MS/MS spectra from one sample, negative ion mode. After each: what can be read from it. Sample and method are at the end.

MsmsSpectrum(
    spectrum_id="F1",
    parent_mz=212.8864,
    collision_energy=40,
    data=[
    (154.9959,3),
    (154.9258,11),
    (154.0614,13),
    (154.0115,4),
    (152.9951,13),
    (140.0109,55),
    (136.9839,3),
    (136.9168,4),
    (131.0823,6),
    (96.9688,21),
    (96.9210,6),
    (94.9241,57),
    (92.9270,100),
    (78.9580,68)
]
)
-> Reads as inorganic or metal-containing ion. A better scan would help confirm this. Confidence 0.78. RT 0.5 min.

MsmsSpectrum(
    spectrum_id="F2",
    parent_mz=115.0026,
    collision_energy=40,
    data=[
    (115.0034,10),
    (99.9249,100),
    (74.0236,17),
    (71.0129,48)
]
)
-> C4H3O4-; most likely C4H4O4 as [M-H]-. No structure assigned. Much of the strong signal is not assigned to this ion. RT 0.5 min.

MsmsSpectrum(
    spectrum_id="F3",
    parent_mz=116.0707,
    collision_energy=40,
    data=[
    (116.0706,100,"C5H10NO2- (precursor)"),
    (100.9245,10),
    (99.9244,94),
    (74.0237,95,"C2H4NO2- (loss of C3H6)"),
    (73.0284,6,"C3H5O2- (loss of C2H5N)"),
    (72.0081,48,"C2H2NO2- (loss of C3H8)")
]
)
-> C5H10NO2-; most likely C5H11NO2 as [M-H]-. No structure assigned. Confidence 0.79. RT 0.5 min.

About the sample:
Organism or sample type: Homo sapiens
Mass spectrometer: Thermo Q Exactive HF-X Orbitrap
Preparation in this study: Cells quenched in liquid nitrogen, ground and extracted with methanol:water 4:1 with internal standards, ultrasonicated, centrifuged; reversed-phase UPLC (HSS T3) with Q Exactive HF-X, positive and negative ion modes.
Study design: Untargeted metabolomics of ferroptosis-resistant gastric cancer cells (SNU-668, Erastin-resistant) with ESRP1 knocked down by shRNA versus non-targeting control shRNA. The study asks how loss of ESRP1 changes cell metabolism.
Strain: SNU-668 Erastin-resistant
Genotype: ESRP1 knockdown (shRNA)
Method: negative ion mode
Material: gastric cancer cells
Data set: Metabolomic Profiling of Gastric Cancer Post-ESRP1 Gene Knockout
